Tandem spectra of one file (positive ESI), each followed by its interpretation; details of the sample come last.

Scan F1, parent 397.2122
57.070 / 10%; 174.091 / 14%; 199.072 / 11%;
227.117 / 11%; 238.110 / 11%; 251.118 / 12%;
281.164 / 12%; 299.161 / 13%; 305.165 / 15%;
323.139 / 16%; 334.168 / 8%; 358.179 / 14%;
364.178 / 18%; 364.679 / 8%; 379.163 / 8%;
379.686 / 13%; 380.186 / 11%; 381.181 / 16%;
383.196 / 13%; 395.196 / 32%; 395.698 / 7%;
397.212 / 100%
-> Mass differences fit NH3 to 380.186. Peaks explained: 381.181 C22H25N2O4+, 323.139 C19H19N2O3+. Ion formula probably C23H29N2O4+. It comes off at 36.2 min.
Chance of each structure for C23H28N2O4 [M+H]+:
  CCC1CN2CCC3=c4c(OC)cccc4=NC3=C2CC1C(=COC)C(=O)OC 0.10
  Paynantheine, C=CC1CN2CCc3c([nH]c4cccc(OC)c34)C2CC1C(=COC)C(=O)OC 0.03
  not listed 0.87

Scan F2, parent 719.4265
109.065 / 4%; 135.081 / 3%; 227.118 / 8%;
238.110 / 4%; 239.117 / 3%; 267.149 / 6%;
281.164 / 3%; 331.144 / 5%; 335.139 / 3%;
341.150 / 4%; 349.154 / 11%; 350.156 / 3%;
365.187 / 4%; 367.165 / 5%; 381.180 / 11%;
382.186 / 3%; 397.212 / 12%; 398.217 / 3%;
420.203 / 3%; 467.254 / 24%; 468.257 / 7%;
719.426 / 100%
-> Unknown. It comes off at 36.1 min.

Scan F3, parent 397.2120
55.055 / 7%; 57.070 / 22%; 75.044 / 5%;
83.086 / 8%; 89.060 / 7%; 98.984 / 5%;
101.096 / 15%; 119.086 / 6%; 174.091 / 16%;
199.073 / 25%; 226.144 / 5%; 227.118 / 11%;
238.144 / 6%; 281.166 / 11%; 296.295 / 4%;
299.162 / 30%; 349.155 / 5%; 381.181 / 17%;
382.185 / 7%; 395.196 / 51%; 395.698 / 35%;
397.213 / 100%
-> Fragments: 381.181 C22H25N2O4+, 199.073 C8H11N2O4+, 174.091 C11H12NO+, 57.070 C4H9+. Ion formula probably C23H29N2O4+. It comes off at 36.0 min.
Chance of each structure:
  7-Hydroxymitragynine, CCC1CN2CCC3(O)C(=Nc4cccc(OC)c43)C2CC1C(=COC)C(=O)OC as [M+H-H2O]+ 0.09
  Paynantheine, C=CC1CN2CCc3c([nH]c4cccc(OC)c34)C2CC1C(=COC)C(=O)OC as [M+H]+ 0.06
  CCC1CN2CCC3=c4c(OC)cccc4=NC3=C2CC1C(=COC)C(=O)OC as [M+H]+ 0.04
  not listed 0.81

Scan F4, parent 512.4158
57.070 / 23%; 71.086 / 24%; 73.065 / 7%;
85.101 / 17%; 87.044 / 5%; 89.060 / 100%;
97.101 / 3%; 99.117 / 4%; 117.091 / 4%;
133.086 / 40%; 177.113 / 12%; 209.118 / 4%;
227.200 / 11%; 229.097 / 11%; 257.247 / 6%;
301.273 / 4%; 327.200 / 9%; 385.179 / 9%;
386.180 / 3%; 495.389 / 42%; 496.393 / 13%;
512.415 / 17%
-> Mass differences fit NH3 to 495.389. [M+NH4]+ of C26H54O8; a weak lead is Dodecylheptaglycol, CCCCCCCCCCCCOCCOCCOCCOCCOCCOCCOCCO or something close to it. Likely class: Organooxygen compounds. It comes off at 36.0 min.
Chance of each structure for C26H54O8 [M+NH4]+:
  Dodecylheptaglycol, CCCCCCCCCCCCOCCOCCOCCOCCOCCOCCOCCO 0.48
  not listed 0.52

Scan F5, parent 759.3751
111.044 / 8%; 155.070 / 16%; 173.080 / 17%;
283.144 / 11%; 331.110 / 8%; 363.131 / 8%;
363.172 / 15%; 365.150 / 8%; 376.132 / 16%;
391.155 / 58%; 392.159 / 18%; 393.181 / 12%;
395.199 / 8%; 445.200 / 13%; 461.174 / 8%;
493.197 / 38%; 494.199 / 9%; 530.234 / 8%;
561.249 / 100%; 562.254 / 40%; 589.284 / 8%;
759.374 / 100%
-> Unassigned. It comes off at 36.1 min.

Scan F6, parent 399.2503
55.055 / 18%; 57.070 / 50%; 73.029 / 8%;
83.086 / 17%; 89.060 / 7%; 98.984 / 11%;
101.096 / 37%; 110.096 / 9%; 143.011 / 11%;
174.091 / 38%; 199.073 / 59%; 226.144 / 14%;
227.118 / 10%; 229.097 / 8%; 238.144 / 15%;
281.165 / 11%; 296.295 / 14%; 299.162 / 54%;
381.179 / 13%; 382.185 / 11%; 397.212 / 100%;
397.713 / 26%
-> Ion formula probably C18H40O7P+. Likely class: Organic phosphoric acids and derivatives. It comes off at 36.0 min.

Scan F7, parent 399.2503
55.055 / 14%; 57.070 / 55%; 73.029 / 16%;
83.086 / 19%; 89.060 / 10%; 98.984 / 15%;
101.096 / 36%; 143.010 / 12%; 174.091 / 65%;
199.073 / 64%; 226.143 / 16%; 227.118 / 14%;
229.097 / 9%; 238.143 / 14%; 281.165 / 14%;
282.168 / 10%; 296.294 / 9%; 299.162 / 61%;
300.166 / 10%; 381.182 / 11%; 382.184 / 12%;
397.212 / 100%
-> Assigned ions: 299.162 C12H28O6P+, 199.073 C6H16O5P+, 101.096 C6H13O+, 57.070 C4H9+. Ion formula C18H40O7P+; adduct and structure open. Likely class: Organic phosphoric acids and derivatives. It comes off at 36.2 min.

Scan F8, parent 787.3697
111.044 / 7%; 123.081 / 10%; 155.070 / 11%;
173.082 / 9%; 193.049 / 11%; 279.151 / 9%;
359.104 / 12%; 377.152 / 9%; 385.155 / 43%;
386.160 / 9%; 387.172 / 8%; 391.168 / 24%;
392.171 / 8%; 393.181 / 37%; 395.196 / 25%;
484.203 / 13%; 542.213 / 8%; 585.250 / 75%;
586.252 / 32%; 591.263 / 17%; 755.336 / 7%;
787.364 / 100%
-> By mass alone: 123.081 C8H11O+, 111.044 C6H7O2+. It comes off at 36.2 min.

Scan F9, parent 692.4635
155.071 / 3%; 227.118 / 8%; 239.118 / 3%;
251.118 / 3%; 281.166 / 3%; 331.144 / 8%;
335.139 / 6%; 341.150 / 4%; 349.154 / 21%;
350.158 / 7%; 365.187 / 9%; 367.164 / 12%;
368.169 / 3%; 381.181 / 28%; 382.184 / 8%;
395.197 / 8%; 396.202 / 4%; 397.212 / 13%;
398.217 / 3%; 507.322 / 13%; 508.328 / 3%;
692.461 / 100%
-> By mass alone: 155.071 C8H11O3+. It comes off at 36.1 min.

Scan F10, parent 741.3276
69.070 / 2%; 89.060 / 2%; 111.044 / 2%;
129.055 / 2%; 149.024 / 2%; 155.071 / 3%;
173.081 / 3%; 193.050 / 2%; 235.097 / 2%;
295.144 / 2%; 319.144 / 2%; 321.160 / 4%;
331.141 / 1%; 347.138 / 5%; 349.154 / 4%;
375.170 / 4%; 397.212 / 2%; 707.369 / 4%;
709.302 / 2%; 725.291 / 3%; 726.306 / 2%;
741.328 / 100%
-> Mass differences fit CH4O to 709.302. By mass alone: 155.071 C8H11O3+, 129.055 C6H9O3+, 111.044 C6H7O2+, 89.060 C4H9O2+, 69.070 C5H9+. Commonly read as 89.060 (polyethylene glycol unit), though other structures fit. It comes off at 35.9 min.

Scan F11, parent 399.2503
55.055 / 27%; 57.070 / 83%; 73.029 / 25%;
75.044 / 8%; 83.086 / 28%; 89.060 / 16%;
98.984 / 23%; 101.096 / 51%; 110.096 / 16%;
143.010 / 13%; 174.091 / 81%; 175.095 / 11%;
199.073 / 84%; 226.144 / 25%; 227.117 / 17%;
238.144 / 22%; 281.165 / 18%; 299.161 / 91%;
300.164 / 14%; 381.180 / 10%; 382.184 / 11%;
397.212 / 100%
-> Ion formula C18H40O7P+; adduct and structure open. It comes off at 36.3 min.

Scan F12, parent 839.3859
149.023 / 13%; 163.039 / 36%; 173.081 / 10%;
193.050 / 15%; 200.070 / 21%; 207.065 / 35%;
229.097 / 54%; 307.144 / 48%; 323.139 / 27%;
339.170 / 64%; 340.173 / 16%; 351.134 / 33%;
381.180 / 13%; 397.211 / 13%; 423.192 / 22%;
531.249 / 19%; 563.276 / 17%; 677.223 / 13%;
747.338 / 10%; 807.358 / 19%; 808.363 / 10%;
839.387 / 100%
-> Mass differences fit CH4O to 807.358. Main product ions: 339.170 C20H23N2O3+, 323.139 C19H19N2O3+, 307.144 C19H19N2O2+, 229.097 C13H13N2O2+, 207.065 C11H11O4+, 163.039 C9H7O3+. Ion C46H55N4O11+, likely [M+H]+ of C46H54N4O11; structure open. It comes off at 36.0 min.

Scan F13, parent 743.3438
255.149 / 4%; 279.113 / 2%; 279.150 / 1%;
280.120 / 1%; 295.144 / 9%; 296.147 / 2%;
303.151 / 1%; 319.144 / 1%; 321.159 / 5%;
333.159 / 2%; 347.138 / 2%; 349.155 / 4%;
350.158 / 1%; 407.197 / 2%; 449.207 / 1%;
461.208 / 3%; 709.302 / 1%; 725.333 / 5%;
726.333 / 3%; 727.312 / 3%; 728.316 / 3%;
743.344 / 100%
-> Mass differences fit H2O to 725.333. Formula candidates: C44H47N4O7+ (90% of fragment height). It comes off at 36.0 min.

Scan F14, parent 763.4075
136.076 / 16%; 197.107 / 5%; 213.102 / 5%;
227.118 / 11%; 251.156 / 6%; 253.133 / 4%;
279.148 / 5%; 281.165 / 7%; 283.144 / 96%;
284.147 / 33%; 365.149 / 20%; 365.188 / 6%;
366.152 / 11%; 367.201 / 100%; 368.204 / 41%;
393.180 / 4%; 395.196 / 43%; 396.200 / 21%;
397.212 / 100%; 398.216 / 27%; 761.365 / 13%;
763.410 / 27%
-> Fragment formulas: 397.212 C23H29N2O4+, 395.196 C23H27N2O4+, 367.201 C22H27N2O3+, 283.144 C17H19N2O2+. Ion formula probably C45H55N4O7+. It comes off at 36.0 min.

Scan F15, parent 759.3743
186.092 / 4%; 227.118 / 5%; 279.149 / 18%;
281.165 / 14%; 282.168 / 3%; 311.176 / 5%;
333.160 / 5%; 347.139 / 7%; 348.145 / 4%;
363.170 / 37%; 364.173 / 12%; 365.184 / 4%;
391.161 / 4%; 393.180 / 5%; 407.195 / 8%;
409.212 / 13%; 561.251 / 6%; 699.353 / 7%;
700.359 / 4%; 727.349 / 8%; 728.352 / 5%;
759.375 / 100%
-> Mass differences fit CH4O to 727.349, C2H4O2 to 699.353. Assigned ions: 363.170 C22H23N2O3+, 279.149 C18H19N2O+. Ion formula probably C45H51N4O7+. It comes off at 36.2 min.

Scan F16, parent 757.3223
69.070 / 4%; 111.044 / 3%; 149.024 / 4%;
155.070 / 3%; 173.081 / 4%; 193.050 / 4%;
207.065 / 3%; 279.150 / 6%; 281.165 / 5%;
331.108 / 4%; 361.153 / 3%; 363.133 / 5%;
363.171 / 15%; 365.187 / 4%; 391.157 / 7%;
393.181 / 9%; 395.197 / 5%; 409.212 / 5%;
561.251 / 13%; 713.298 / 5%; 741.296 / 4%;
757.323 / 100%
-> By mass alone: 111.044 C6H7O2+, 69.070 C5H9+. Formula candidates: C31H53N2O19+ (100% of fragment height). It comes off at 36.3 min.

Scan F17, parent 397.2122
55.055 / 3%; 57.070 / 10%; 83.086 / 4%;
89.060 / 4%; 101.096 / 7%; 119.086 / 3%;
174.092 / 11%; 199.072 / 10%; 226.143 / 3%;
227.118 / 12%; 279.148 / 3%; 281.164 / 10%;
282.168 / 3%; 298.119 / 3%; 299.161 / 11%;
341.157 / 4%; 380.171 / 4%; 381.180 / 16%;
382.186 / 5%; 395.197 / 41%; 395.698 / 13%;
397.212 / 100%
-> Ion C23H29N2O4+, likely [M+H]+ of C23H28N2O4; structure open. It comes off at 36.1 min.

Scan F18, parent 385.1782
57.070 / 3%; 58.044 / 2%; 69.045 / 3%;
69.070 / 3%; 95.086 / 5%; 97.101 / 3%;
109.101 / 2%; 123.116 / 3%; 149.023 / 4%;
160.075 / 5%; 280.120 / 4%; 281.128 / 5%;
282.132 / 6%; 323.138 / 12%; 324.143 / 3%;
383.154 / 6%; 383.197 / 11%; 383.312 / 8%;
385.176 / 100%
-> By mass alone: 123.116 C9H15+, 97.101 C7H13+, 95.086 C7H11+, 69.070 C5H9+, 57.070 C4H9+. It comes off at 36.0 min.

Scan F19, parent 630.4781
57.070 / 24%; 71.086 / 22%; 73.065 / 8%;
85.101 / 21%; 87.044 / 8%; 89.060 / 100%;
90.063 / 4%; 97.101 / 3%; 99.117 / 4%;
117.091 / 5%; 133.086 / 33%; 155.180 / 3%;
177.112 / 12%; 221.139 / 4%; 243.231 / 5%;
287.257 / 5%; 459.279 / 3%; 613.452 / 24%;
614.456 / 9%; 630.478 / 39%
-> Mass differences fit NH3 to 613.452. [M+NH4]+ of C31H64O11; a weak lead is CCCCCCCCCCCOCCOCCOCCOCCOCCOCCOCCOCCOCCOCCO or something close to it. Likely class: Organooxygen compounds. It comes off at 36.3 min.
Chance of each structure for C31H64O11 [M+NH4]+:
  CCCCCCCCCCCOCCOCCOCCOCCOCCOCCOCCOCCOCCOCCO 0.59
  not listed 0.41

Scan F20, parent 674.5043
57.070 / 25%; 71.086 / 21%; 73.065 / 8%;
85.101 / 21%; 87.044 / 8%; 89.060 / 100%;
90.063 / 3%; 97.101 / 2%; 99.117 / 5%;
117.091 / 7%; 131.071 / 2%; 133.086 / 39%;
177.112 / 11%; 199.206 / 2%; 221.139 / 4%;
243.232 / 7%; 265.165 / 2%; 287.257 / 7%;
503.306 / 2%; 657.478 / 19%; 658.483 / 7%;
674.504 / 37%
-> Mass differences fit NH3 to 657.478. [M+NH4]+ of C33H68O12; a weak lead is CCCCCCCCCCCOCCOCCOCCOCCOCCOCCOCCOCCOCCOCCOCCO or something close to it. Likely class: Organooxygen compounds. It comes off at 36.3 min.
Chance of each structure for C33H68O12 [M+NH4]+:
  CCCCCCCCCCCOCCOCCOCCOCCOCCOCCOCCOCCOCCOCCOCCO 0.64
  not listed 0.36

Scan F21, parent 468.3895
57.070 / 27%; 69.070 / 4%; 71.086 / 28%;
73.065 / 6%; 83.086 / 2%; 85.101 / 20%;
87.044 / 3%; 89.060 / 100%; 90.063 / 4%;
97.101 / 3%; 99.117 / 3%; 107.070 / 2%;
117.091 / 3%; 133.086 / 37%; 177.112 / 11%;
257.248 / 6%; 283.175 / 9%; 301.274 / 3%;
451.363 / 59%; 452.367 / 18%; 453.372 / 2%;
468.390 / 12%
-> Mass differences fit NH3 to 451.363. [M+NH4]+ of C24H50O7; a weak lead is Hexaethylene glycol monododecyl ether, CCCCCCCCCCCCOCCOCCOCCOCCOCCOCCO or something close to it. Likely class: Organooxygen compounds. It comes off at 35.9 min.
Chance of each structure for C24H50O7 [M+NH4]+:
  Hexaethylene glycol monododecyl ether, CCCCCCCCCCCCOCCOCCOCCOCCOCCOCCO 0.34
  not listed 0.66

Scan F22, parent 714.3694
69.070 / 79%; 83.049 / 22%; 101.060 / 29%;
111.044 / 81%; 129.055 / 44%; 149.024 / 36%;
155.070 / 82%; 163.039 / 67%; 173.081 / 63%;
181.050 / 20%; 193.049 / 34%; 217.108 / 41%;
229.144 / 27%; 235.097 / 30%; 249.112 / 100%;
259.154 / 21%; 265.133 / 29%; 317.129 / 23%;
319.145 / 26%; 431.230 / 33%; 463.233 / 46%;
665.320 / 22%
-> By mass alone: 111.044 C6H7O2+, 101.060 C5H9O2+, 83.049 C5H7O+, 69.070 C5H9+. It comes off at 35.9 min.

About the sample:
Organism: Mitragyna speciosa
MS platform: Q Exactive Plus
Method: positive mode, Q Exactive Plus
Material: leaf
Strain: red vein
Project: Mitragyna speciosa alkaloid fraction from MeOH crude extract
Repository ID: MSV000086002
